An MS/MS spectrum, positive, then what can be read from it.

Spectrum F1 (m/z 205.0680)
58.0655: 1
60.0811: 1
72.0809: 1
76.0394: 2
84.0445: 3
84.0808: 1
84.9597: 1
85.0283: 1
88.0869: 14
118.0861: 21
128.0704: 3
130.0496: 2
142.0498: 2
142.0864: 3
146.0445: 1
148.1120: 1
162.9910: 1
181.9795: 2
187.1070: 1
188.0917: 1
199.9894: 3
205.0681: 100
Ion formula probably C6H14NaO6+. The call may need more than this one scan. Observed at 0.3 min.

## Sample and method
Instrument: Q Exactive
Run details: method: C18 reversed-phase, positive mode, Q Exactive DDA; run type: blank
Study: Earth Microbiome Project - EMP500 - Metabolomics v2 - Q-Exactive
